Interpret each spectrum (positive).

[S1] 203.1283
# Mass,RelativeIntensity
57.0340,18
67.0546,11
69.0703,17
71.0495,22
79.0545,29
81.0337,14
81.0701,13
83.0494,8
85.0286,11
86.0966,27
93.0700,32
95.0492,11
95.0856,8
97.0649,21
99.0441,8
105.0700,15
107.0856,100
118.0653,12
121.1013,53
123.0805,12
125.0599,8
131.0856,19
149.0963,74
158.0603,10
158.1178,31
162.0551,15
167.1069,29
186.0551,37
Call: Precursor loses 2 H2O to 167.1069, 3 H2O to 149.0963. Fragments with one fitting formula: 118.0653 C8H8N+, 95.0856 C7H11+, 86.0966 C5H12N+, 85.0286 C4H5O2+, 81.0701 C6H9+, 69.0703 C5H9+, 67.0546 C5H7+, 57.0340 C3H5O+. No confident formula. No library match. Retention time: 124 s.

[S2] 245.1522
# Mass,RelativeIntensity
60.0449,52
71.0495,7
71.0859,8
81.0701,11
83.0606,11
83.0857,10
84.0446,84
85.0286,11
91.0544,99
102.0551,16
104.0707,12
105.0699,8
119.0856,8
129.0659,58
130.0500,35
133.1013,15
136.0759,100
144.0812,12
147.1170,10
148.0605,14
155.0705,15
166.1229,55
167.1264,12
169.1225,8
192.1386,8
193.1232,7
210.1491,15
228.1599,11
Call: Fragments with one fitting formula: 147.1170 C11H15+, 133.1013 C10H13+, 119.0856 C9H11+, 105.0699 C8H9+, 91.0544 C7H7+, 85.0286 C4H5O2+, 83.0857 C6H11+, 83.0606 C4H7N2+, 81.0701 C6H9+, 71.0859 C5H11+. No confident formula. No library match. Retention time: 124 s.

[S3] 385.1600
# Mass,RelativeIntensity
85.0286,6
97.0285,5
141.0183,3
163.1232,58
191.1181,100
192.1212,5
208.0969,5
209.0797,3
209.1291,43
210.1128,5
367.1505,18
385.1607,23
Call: Precursor loses H2O to 367.1505, C6H8O6 to 209.1291. Candidate ion formulas, none certain: C17H25N2O8+ (90% of fragment height); C16H22N6NaO4+ (100% of fragment height). If right, neutral C17H24N2O8, [M+H]+. If C17H25N2O8+: fragment formulas: 367.1505 C17H23N2O7+, 210.1128 C11H16NO3+, 209.1291 C11H17N2O2+, 208.0969 C11H14NO3+, 191.1181 C11H15N2O+, 163.1232 C10H15N2+, 97.0285 C5H5O2+, 85.0286 C4H5O2+. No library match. Retention time: 125 s.

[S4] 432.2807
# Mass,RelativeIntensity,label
86.0966,7,
87.0442,5,C4H7O2+
89.0598,100,C4H9O2+ from *CCOCCO
133.0860,64,C6H13O3+ from *CCOCCOCCO
177.1123,17,C8H17O4+ from *CCOCCOCCOCCO
219.1346,3,
415.2542,11,C18H39O10+
Call: [M+NH4]+ of C18H38O10, probably Nonaethylene glycol, OCCOCCOCCOCCOCCOCCOCCOCCOCCO. Class: Organooxygen compounds. Retention time: 125 s.
Chance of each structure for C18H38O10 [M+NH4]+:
  Nonaethylene glycol, OCCOCCOCCOCCOCCOCCOCCOCCOCCO (87%)
  something else (13%)

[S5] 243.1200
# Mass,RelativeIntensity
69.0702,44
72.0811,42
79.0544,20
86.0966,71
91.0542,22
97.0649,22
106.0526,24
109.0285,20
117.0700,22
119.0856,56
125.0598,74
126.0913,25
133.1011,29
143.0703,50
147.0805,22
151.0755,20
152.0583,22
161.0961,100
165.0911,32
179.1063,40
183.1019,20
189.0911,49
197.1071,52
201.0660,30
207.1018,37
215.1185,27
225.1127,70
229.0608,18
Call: Fragments with one fitting formula: 133.1011 C10H13+, 119.0856 C9H11+, 117.0700 C9H9+, 91.0542 C7H7+, 86.0966 C5H12N+, 79.0544 C6H7+, 72.0811 C4H10N+, 69.0702 C5H9+. No confident formula. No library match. Retention time: 126 s.

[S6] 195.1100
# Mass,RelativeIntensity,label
58.9955,4,
85.0286,8,C4H5O2+
91.0545,3,
93.0700,4,C7H9+
105.0336,64,C7H5O+
106.0369,11,
107.0857,4,
121.0285,80,C7H5O2+
123.0918,14,C7H11N2+
134.0602,3,
135.0443,5,C8H7O2+
135.0806,4,
135.1169,7,
136.0759,21,C8H10NO+
145.0286,5,
148.0759,4,
149.0237,3,
149.0712,7,C8H9N2O+
149.1075,100,C9H13N2+
150.0076,3,
150.0915,5,C9H12NO+
153.0547,6,
154.0865,3,
176.0707,4,
177.0543,10,
177.1027,57,C10H13N2O+
178.0865,4,
195.1131,68,C10H15N2O2+ (precursor)
Call: Likely formula C10H14N2O2 ([M+H]+, ion C10H15N2O2+). Retention time: 126 s.

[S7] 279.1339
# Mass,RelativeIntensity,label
82.0653,30,C5H8N+
84.0446,22,C4H6NO+
84.0810,23,C5H10N+
105.0700,37,C8H9+
120.0809,24,C8H10N+
122.0601,37,C7H8NO+
125.0598,13,C7H9O2+
128.0707,18,C6H10NO2+
129.0658,25,C5H9N2O2+
130.0500,100,C5H8NO3+
133.0648,14,C9H9O+
134.0965,25,C9H12N+
146.0965,24,C10H12N+
147.0765,24,C5H11N2O3+
148.0757,26,C9H10NO+
148.1122,58,C10H14N+
150.0915,21,C9H12NO+
163.1232,57,C10H15N2+
165.0913,16,C10H13O2+
175.1232,72,C11H15N2+
191.1180,18,C11H15N2O+
192.1017,17,C11H14NO2+
219.1134,14,C12H15N2O2+
225.1122,21,C12H17O4+
237.1234,17,C12H17N2O3+
243.1224,19,
261.1202,14,
279.1339,23,C14H19N2O4+ (precursor)
Call: Ion formula probably C14H19N2O4+. Class: Carboxylic acids and derivatives. This scan alone may not settle the call. Retention time: 126 s.

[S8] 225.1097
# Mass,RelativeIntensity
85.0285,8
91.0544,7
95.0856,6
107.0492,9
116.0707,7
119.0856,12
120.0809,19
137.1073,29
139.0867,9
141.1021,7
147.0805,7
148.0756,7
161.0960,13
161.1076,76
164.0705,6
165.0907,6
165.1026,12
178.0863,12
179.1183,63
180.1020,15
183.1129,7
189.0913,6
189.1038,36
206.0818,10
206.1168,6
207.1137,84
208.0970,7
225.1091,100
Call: Fragments with one fitting formula: 161.1076 C10H13N2+, 120.0809 C8H10N+, 116.0707 C5H10NO2+, 95.0856 C7H11+, 85.0285 C4H5O2+. No confident formula. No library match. Retention time: 126 s.

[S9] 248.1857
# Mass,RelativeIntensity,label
60.0449,100,C2H6NO+
67.0547,12,C5H7+
70.0655,13,C4H8N+
81.0701,20,C6H9+
83.0858,7,C6H11+
84.0446,47,C4H6NO+
91.0543,44,C7H7+
92.0576,5,
93.0700,13,C7H9+
95.0856,11,C7H11+
102.0551,24,C4H8NO2+
107.0856,7,C8H11+
129.0658,20,
130.0500,27,C5H8NO3+
133.1012,8,C10H13+
135.1169,10,C10H15+
136.0759,23,C8H10NO+
149.1327,10,C11H17+
159.1171,8,C12H15+
177.1276,5,C12H17O+
182.1541,16,C11H20NO+
194.1540,41,C12H20NO+
195.1380,6,C12H19O2+
200.1646,8,C11H22NO2+
212.1647,36,C12H22NO2+
230.1753,61,C12H24NO3+
231.1495,6,
248.1859,90,C12H26NO4+ (precursor)
Call: A weak lead: SPB 12:1;O4, C12H25NO4, [M+H]+. Retention time: 127 s.

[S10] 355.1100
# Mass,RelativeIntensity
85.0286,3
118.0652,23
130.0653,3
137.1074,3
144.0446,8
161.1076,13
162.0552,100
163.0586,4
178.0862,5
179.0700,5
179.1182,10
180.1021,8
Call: Fragments with one fitting formula: 161.1076 C10H13N2+, 118.0652 C8H8N+. No confident formula. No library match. Retention time: 128 s.

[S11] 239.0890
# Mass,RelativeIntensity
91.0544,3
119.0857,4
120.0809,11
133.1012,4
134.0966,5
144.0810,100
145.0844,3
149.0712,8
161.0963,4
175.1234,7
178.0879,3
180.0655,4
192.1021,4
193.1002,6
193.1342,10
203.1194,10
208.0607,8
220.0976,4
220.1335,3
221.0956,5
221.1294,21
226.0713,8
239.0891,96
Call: Fragments with one fitting formula: 144.0810 C10H10N+, 120.0809 C8H10N+. No confident formula. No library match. Retention time: 129 s.

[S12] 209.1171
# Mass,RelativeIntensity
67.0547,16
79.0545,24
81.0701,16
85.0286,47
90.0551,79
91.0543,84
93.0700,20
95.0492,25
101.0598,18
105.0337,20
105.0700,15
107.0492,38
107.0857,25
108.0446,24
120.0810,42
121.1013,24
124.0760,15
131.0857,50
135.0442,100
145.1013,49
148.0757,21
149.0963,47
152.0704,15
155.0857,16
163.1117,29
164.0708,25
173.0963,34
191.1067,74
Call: Precursor loses H2O to 191.1067, 2 H2O to 173.0963, C2H4O2 to 149.0963, CH2O2 + H2O to 145.1013. Fragments with one fitting formula: 145.1013 C11H13+, 131.0857 C10H11+, 121.1013 C9H13+, 107.0857 C8H11+, 105.0700 C8H9+, 93.0700 C7H9+, 91.0543 C7H7+, 85.0286 C4H5O2+, 81.0701 C6H9+, 79.0545 C6H7+, 67.0547 C5H7+. No confident formula. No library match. Retention time: 131 s.

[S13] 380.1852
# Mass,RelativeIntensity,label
72.0812,48,C4H10N+
86.0966,4,
95.0857,3,
120.0810,22,C8H10N+
123.0805,7,C8H11O+
128.0708,5,C6H10NO2+
141.0912,3,
141.1025,9,C7H13N2O+
151.0756,6,C9H11O2+
166.0866,19,C9H12NO2+
170.0814,6,C8H12NO3+
187.1081,100,C8H15N2O3+
204.0661,5,C11H10NO3+
204.1019,9,C12H14NO2+
205.0994,3,
215.1031,18,C9H15N2O4+
316.1582,3,
Call: Tentatively Asp-Val-Phe, CC(C)C(NC(=O)C(N)CC(=O)O)C(=O)NC(Cc1ccccc1)C(=O)O or a related isomer (C18H25N3O6, [M+H]+). Retention time: 132 s.
Chance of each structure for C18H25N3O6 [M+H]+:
  Asp-Val-Phe, CC(C)C(NC(=O)C(N)CC(=O)O)C(=O)NC(Cc1ccccc1)C(=O)O (29%)
  something else (71%)

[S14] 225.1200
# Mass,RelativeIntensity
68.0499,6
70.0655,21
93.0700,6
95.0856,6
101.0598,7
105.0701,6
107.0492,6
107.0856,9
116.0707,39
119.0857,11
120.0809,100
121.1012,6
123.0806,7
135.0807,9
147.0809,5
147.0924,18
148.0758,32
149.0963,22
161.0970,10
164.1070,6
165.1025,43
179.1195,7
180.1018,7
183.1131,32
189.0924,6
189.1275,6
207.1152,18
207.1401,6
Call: Fragments with one fitting formula: 116.0707 C5H10NO2+, 95.0856 C7H11+, 70.0655 C4H8N+, 68.0499 C4H6N+. No confident formula. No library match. Retention time: 133 s.

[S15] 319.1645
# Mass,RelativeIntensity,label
60.0813,18,C3H10N+ protonated trimethylamine
85.0286,100,C4H5O2+ acylcarnitine marker
94.0323,3,
130.0653,73,C9H8N+ indolylmethyl (quinolinium)
139.1118,3,
144.1021,6,C7H14NO2+ from *C(CC(=O)[O-])C[N+](C)(C)C
176.0708,26,C10H10NO2+ from *OC(=O)Cc1c[nH]c2ccccc12
241.1435,3,
260.0917,11,C14H14NO4+
319.1649,62,C17H23N2O4+ (precursor)
Call: [M+H]+ of C17H22N2O4, probably C[N+](C)(C)CC(CC(=O)[O-])OC(=O)Cc1c[nH]c2ccccc12. Retention time: 133 s.
Chance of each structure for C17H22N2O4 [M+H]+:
  C[N+](C)(C)CC(CC(=O)[O-])OC(=O)Cc1c[nH]c2ccccc12 (72%)
  something else (28%)

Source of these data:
Species: Homo sapiens
Acquired on: Q Exactive
Study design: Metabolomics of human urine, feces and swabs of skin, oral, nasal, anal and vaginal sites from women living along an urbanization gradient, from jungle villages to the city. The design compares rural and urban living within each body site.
Run details: extract: methanol; clinical group: healthy; method: C18 positive ESI, Q Exactive; material: urine
Title: Amerindians UrbanizationGradient
MassIVE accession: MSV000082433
